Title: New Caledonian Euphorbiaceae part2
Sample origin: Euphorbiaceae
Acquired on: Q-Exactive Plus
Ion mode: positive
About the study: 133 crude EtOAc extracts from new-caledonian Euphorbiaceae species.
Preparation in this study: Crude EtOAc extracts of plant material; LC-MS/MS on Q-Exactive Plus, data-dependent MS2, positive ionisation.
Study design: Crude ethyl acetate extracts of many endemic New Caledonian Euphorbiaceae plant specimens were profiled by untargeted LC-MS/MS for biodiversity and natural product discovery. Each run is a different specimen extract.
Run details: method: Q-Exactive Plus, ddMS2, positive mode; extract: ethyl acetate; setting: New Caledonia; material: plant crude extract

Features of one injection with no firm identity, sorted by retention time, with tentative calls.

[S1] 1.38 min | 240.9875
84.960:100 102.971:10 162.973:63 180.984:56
Likely inorganic or metal-containing ion.

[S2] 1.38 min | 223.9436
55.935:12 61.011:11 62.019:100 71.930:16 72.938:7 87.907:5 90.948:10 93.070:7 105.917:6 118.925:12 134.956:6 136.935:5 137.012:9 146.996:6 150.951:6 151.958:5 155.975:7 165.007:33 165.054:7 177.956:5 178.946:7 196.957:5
Likely inorganic or metal-containing ion.

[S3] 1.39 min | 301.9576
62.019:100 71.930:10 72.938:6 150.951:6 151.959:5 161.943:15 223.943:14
Likely inorganic or metal-containing ion.

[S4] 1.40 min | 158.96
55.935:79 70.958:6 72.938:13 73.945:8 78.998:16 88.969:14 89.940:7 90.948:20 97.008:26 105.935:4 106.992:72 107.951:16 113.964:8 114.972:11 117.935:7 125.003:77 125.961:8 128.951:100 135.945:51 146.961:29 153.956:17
Likely inorganic or metal-containing ion.

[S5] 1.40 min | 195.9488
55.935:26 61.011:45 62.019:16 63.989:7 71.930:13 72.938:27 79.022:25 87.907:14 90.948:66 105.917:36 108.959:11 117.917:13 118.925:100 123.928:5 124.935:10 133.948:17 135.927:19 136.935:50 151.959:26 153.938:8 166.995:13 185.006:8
Likely inorganic or metal-containing ion.

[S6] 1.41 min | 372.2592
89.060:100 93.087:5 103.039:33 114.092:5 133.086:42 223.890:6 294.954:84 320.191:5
By mass alone: 133.086 C6H13O3+, 114.092 C6H12NO+, 103.039 C4H7O3+, 89.060 C4H9O2+. Often a marker: 133.086 (polyethylene glycol unit), 89.060 (polyethylene glycol unit); isomers are possible. Formula: undetermined. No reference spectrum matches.

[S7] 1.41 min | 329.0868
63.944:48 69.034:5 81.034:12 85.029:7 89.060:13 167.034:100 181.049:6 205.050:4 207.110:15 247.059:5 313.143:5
By mass alone: 89.060 C4H9O2+, 85.029 C4H5O2+, 81.034 C5H5O+, 69.034 C4H5O+. Formula: undetermined. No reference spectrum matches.

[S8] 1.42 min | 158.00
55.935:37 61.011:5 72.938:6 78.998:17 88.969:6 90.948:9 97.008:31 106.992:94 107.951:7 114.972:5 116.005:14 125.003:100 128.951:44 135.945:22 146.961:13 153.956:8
Likely inorganic or metal-containing ion.

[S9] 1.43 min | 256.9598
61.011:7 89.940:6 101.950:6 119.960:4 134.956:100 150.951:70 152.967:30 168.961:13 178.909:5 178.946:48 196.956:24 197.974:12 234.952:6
Likely inorganic or metal-containing ion.

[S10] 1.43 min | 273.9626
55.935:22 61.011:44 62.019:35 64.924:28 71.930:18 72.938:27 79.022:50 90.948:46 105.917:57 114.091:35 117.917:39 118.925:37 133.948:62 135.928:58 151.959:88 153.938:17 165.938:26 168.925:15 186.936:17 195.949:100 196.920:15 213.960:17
Likely inorganic or metal-containing ion.

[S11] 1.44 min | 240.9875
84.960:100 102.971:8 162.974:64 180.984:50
Likely inorganic or metal-containing ion.

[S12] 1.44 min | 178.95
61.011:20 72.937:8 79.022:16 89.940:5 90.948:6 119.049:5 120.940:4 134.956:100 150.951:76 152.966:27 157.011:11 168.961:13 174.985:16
Likely inorganic or metal-containing ion.

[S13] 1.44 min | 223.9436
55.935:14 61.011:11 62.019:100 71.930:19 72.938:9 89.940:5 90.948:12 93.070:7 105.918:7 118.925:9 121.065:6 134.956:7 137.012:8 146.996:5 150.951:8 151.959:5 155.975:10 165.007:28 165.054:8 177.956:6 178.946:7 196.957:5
Likely inorganic or metal-containing ion.

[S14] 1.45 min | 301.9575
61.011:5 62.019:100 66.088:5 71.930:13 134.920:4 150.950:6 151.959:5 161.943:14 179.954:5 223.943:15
Likely inorganic or metal-containing ion.

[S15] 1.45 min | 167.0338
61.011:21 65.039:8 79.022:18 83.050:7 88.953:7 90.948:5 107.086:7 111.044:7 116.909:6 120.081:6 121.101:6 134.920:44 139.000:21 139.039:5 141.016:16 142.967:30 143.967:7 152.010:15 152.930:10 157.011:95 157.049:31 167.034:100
By mass alone: 139.039 C7H7O3+, 111.044 C6H7O2+, 83.050 C5H7O+. Formula: undetermined. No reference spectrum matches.

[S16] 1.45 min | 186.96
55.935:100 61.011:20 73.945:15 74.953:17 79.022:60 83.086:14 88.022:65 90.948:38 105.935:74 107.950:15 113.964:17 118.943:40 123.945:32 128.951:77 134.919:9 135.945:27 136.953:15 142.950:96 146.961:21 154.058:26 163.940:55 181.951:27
Likely inorganic or metal-containing ion.

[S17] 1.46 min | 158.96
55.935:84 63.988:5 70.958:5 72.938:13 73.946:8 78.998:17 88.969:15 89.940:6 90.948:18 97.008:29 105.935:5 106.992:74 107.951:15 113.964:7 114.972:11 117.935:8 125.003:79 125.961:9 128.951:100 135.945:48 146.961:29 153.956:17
Likely inorganic or metal-containing ion.

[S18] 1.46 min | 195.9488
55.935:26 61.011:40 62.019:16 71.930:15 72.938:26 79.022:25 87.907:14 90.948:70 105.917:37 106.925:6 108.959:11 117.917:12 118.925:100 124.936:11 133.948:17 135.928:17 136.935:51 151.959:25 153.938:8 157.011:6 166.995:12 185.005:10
Likely inorganic or metal-containing ion.

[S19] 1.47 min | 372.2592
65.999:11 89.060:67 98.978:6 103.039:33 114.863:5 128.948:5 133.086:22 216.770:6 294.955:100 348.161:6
By mass alone: 133.086 C6H13O3+, 103.039 C4H7O3+, 89.060 C4H9O2+. Often a marker: 133.086 (polyethylene glycol unit), 89.060 (polyethylene glycol unit); isomers are possible. Formula: undetermined. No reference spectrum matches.

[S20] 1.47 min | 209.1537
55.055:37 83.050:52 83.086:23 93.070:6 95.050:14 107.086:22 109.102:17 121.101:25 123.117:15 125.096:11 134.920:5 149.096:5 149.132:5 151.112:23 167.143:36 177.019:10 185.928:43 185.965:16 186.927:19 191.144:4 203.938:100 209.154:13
By mass alone: 167.143 C11H19O+, 151.112 C10H15O+, 125.096 C8H13O+, 123.117 C9H15+, 109.102 C8H13+, 107.086 C8H11+, 95.050 C6H7O+, 93.070 C7H9+, 83.086 C6H11+, 83.050 C5H7O+. Formula: undetermined. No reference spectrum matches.

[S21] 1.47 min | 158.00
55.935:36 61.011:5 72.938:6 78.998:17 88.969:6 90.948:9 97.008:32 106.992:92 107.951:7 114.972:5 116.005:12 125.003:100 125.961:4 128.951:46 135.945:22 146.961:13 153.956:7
Likely inorganic or metal-containing ion.

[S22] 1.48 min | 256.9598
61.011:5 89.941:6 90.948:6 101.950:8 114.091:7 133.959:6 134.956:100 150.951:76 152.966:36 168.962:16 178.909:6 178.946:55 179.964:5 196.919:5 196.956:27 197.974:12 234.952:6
Likely inorganic or metal-containing ion.
